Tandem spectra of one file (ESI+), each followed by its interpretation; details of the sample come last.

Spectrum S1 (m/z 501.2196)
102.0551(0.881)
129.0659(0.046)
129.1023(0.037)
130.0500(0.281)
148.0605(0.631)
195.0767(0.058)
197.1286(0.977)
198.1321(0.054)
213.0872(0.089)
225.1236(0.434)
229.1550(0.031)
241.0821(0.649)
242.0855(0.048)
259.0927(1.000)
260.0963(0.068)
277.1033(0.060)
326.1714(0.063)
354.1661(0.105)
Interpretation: Ion C21H33N4O10+, likely [M+H]+ of C21H32N4O10; structure open. Class: Polypeptides. It comes off at 2.1 min.
Structure candidates for C21H32N4O10 [M+H]+, most likely first: CC(C)CC(NC(=O)C1CCC(=O)N1)C(=O)NC(CCC(=O)O)C(=O)NC(CCC(=O)O)C(=O)O (in silico): 0.08; CCC(C)C(NC(=O)C1CCC(=O)N1)C(=O)NC(CCC(=O)O)C(=O)NC(CCC(=O)O)C(=O)O (in silico): 0.07; something else: 0.85
Fragment ions: 102.0551 = C4H8NO2+; 129.0659 = C5H9N2O2+; 130.0500 = C5H8NO3+; 148.0605 = C5H10NO4+; 195.0767 = C9H11N2O3+; 197.1286 = C10H17N2O2+; 213.0872 = C9H13N2O4+; 225.1236 = C11H17N2O3+; 241.0821 = C10H13N2O5+; 259.0927 = C10H15N2O6+; 277.1033 = C10H17N2O7+; 326.1714 = C15H24N3O5+; 354.1661 = C16H24N3O6+

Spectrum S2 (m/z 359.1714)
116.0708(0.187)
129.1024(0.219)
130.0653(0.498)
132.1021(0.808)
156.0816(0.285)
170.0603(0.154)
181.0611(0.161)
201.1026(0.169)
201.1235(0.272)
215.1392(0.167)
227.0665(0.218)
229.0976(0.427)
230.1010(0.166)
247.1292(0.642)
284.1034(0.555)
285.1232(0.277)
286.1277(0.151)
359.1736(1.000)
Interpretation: Ion formula probably C18H23N4O4+. It comes off at 2.1 min.
Fragment ions: 116.0708 = C5H10NO2+; 129.1024 = C6H13N2O+; 130.0653 = C9H8N+; 132.1021 = C6H14NO2+; 156.0816 = C11H10N+; 170.0603 = C11H8NO+; 181.0611 = C8H9N2O3+; 201.1026 = C12H13N2O+; 201.1235 = C9H17N2O3+; 215.1392 = C10H19N2O3+; 229.0976 = C13H13N2O2+; 284.1034 = C15H14N3O3+ (C3H9NO lost); 285.1232 = C16H17N2O3+ (C2H6N2O lost); 359.1736 = C18H23N4O4+ precursor

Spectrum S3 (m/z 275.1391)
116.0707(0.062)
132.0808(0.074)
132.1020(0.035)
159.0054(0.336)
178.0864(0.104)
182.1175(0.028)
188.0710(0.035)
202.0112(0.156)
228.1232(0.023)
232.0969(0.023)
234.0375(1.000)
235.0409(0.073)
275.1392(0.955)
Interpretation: Ion formula probably C15H19N2O3+. A better scan would help confirm this. Some main peaks are unassigned, so the spectrum may be mixed. It comes off at 2.1 min.

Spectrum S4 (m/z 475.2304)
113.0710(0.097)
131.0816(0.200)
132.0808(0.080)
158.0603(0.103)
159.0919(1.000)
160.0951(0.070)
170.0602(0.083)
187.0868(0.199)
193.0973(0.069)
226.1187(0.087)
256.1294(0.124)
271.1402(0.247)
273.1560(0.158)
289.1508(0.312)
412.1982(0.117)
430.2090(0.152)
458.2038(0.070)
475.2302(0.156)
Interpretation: Ion C22H31N6O6+, likely [M+H]+ of C22H30N6O6; structure open. Class: Carboxylic acids and derivatives. It comes off at 2.1 min.
Fragment ions: 113.0710 = C5H9N2O+; 131.0816 = C5H11N2O2+; 132.0808 = C9H10N+; 158.0603 = C10H8NO+; 159.0919 = C10H11N2+; 170.0602 = C11H8NO+; 187.0868 = C11H11N2O+; 193.0973 = C10H13N2O2+; 226.1187 = C10H16N3O3+; 256.1294 = C11H18N3O4+; 271.1402 = C11H19N4O4+; 273.1560 = C11H21N4O4+; 289.1508 = C11H21N4O5+; 412.1982 = C21H26N5O4+ (CH5NO2 lost); 430.2090 = C21H28N5O5+ (CH3NO lost); 458.2038 = C22H28N5O6+ (NH3 lost); 475.2302 = C22H31N6O6+ precursor

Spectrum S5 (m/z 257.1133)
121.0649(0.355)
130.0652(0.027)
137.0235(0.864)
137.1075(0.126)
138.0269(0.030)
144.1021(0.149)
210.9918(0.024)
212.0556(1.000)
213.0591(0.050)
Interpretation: Ion formula probably C11H17N2O5+. It comes off at 2.0 min.
Fragment ions: 121.0649 = C8H9O+; 137.0235 = C7H5O3+; 137.1075 = C8H13N2+; 144.1021 = C7H14NO2+; 212.0556 = C9H10NO5+ (C2H7N lost)

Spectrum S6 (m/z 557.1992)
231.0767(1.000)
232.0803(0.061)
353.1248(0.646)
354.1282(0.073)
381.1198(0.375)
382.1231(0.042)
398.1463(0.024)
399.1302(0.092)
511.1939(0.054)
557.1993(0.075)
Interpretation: No annotation. It comes off at 2.1 min.

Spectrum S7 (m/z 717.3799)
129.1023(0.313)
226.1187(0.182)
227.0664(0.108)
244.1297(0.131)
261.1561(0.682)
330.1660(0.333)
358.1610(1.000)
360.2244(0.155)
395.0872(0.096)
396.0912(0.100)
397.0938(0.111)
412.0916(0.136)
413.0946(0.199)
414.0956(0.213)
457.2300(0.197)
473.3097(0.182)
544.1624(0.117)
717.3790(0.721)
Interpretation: Ion C30H53N8O12+, likely [M+H]+ of C30H52N8O12; structure open. It comes off at 2.0 min.
Fragment ions: 129.1023 = C6H13N2O+; 226.1187 = C10H16N3O3+; 360.2244 = C15H30N5O5+; 397.0938 = C10H17N6O11+; 412.0916 = C9H16N8O11+•; 413.0946 = C15H17N4O10+; 414.0956 = C10H18N6O12+•; 717.3790 = C30H53N8O12+ precursor

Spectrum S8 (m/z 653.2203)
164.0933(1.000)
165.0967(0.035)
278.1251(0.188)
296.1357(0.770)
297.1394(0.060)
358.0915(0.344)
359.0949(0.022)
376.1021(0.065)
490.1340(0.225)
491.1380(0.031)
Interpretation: Tentatively CN(C)c1ncnc2c1ncn2C1OC(COP(=O)(O)OCC2OC(n3cnc4c(N(C)C)ncnc43)C(O)C2O)C(O)C1O or a related isomer (C24H33N10O10P, [M+H]+). It comes off at 2.0 min.
Structure candidates for C24H33N10O10P [M+H]+, most likely first: CN(C)c1ncnc2c1ncn2C1OC(COP(=O)(O)OCC2OC(n3cnc4c(N(C)C)ncnc43)C(O)C2O)C(O)C1O: 0.35; CN(C)c1ncnc2c1ncn2C1OC(COP(=O)(O)OC2C(CO)OC(n3cnc4c(N(C)C)ncnc43)C2O)C(O)C1O (in silico): 0.05; CN(C)c1ncnc2c1ncn2C1OC(COP(=O)(O)OC2C(O)C(CO)OC2n2cnc3c(N(C)C)ncnc32)C(O)C1O (in silico): 0.05; something else: 0.55
Fragment ions: 164.0933 = C7H10N5+

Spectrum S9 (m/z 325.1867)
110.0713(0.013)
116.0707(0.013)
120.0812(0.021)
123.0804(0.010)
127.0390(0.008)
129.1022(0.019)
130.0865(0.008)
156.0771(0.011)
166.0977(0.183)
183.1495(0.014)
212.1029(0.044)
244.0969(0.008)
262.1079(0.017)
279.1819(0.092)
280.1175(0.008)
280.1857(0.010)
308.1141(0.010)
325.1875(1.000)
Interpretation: Ion C15H25N4O4+, likely [M+H]+ of C15H24N4O4; structure open. Class: Carboxylic acids and derivatives. It comes off at 1.8 min.
Fragment ions: 110.0713 = C5H8N3+; 116.0707 = C5H10NO2+; 120.0812 = C8H10N+; 123.0804 = C8H11O+; 127.0390 = C6H7O3+; 129.1022 = C6H13N2O+; 130.0865 = C6H12NO2+; 156.0771 = C6H10N3O2+; 166.0977 = C8H12N3O+; 183.1495 = C10H19N2O+; 212.1029 = C9H14N3O3+; 279.1819 = C14H23N4O2+ (CH2O2 lost); 325.1875 = C15H25N4O4+ precursor

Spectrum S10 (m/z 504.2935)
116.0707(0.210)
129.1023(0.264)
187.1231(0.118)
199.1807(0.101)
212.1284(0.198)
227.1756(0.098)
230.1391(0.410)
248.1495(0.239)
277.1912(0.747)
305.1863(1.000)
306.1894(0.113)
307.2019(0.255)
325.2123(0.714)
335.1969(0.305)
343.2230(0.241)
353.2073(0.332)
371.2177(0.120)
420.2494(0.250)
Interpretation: Ion C23H42N3O9+, likely [M+H]+ of C23H41N3O9; structure open. It comes off at 2.1 min.
Structure candidates for C23H41N3O9 [M+H]+, most likely first: CC(C)CC(NCC(=O)C(O)C(O)C(O)CO)C(=O)NC(CC(C)C)C(=O)N1CCCC1C(=O)O (in silico): 0.12; something else: 0.88
Fragment ions: 116.0707 = C5H10NO2+; 129.1023 = C6H13N2O+; 187.1231 = C12H15N2+; 199.1807 = C11H23N2O+; 212.1284 = C11H18NO3+; 227.1756 = C12H23N2O2+; 230.1391 = C11H20NO4+; 248.1495 = C11H22NO5+; 277.1912 = C16H25N2O2+; 307.2019 = C17H27N2O3+; 325.2123 = C17H29N2O4+; 343.2230 = C17H31N2O5+; 353.2073 = C18H29N2O5+; 371.2177 = C18H31N2O6+; 420.2494 = C22H34N3O5+ (CH8O4 lost)

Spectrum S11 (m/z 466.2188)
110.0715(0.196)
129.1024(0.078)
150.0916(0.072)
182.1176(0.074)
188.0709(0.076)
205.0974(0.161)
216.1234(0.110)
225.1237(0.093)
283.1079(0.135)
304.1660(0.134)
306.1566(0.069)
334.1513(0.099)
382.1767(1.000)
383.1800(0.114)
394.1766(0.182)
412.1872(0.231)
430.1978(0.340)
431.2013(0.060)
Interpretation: Ion C22H32N3O8+, likely [M+H]+ of C22H31N3O8; structure open. It comes off at 2.0 min.
Fragment ions: 110.0715 = C5H8N3+; 129.1024 = C6H13N2O+; 150.0916 = C9H12NO+; 182.1176 = C10H16NO2+; 188.0709 = C11H10NO2+; 205.0974 = C11H13N2O2+; 216.1234 = C10H18NO4+; 225.1237 = C11H17N2O3+; 304.1660 = C16H22N3O3+; 334.1513 = C14H24NO8+; 382.1767 = C21H24N3O4+ (CH8O4 lost); 394.1766 = C22H24N3O4+ (H8O4 lost); 412.1872 = C22H26N3O5+ (3 H2O lost); 430.1978 = C22H28N3O6+ (2 H2O lost)

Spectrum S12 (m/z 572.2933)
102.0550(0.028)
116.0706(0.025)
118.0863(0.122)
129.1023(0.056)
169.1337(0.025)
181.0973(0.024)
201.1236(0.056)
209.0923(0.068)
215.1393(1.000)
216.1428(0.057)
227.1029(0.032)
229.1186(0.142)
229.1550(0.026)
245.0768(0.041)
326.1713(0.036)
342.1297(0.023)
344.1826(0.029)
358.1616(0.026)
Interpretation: Ion C25H42N5O10+, likely [M+H]+ of C25H41N5O10; structure open. It comes off at 2.1 min.
Fragment ions: 118.0863 = C5H12NO2+; 129.1023 = C6H13N2O+; 201.1236 = C9H17N2O3+; 209.0923 = C10H13N2O3+; 215.1393 = C10H19N2O3+; 229.1186 = C10H17N2O4+; 245.0768 = C9H13N2O6+

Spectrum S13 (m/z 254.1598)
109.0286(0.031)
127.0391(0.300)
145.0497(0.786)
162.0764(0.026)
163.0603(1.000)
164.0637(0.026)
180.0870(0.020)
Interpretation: Ion formula probably C10H24NO6+. Some main peaks are unassigned, so the spectrum may be mixed. It comes off at 1.8 min.

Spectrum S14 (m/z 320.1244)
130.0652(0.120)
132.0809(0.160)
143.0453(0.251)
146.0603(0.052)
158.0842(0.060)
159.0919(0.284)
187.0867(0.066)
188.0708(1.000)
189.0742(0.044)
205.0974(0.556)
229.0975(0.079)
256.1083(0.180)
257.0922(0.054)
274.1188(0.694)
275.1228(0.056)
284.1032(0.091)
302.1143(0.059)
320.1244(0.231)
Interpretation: Tentatively NC(CC(=O)NC(Cc1c[nH]c2ccccc12)C(=O)O)C(=O)O or a related isomer (C15H17N3O5, [M+H]+). It comes off at 1.9 min.
Structure candidates for C15H17N3O5 [M+H]+, most likely first: NC(CC(=O)NC(Cc1c[nH]c2ccccc12)C(=O)O)C(=O)O: 0.40; aspartyltryptophan, NC(CC(=O)O)C(=O)NC(Cc1c[nH]c2ccccc12)C(=O)O: 0.21; something else: 0.39
Fragment ions: 130.0652 = C9H8N+; 132.0809 = C9H10N+; 143.0453 = C5H7N2O3+; 146.0603 = C9H8NO+; 159.0919 = C10H11N2+; 187.0867 = C11H11N2O+; 188.0708 = C11H10NO2+; 205.0974 = C11H13N2O2+; 229.0975 = C13H13N2O2+ (C2H5NO3 lost); 256.1083 = C14H14N3O2+ (CH2O2 + H2O lost); 257.0922 = C14H13N2O3+ (CH5NO2 lost); 274.1188 = C14H16N3O3+ (CH2O2 lost); 284.1032 = C15H14N3O3+ (2 H2O lost); 302.1143 = C15H16N3O4+ (H2O lost); 320.1244 = C15H18N3O5+ precursor

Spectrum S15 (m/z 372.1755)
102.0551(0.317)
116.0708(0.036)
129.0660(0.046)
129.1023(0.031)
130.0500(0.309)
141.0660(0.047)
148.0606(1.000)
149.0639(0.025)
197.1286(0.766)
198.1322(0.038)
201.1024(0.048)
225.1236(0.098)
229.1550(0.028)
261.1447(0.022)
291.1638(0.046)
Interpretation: Ion C16H26N3O7+, likely [M+H]+ of C16H25N3O7; structure open. It comes off at 1.8 min.
Structure candidates for C16H25N3O7 [M+H]+, most likely first: CC(C)CC(NC(=O)C1CCC(=O)N1)C(=O)NC(CCC(=O)O)C(=O)O (in silico): 0.11; CCC(C)C(NC(=O)C1CCC(=O)N1)C(=O)NC(CCC(=O)O)C(=O)O (in silico): 0.03; something else: 0.86
Fragment ions: 102.0551 = C4H8NO2+; 129.0660 = C5H9N2O2+; 130.0500 = C5H8NO3+; 141.0660 = C6H9N2O2+; 148.0606 = C5H10NO4+; 197.1286 = C10H17N2O2+; 201.1024 = C12H13N2O+; 225.1236 = C11H17N2O3+

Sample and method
Species: Streptomyces sp.
Mass spectrometer: Q Exactive
Time: 14 days
Material: culture extract
Medium: ISP-2 agar
Extract: methanol
Method: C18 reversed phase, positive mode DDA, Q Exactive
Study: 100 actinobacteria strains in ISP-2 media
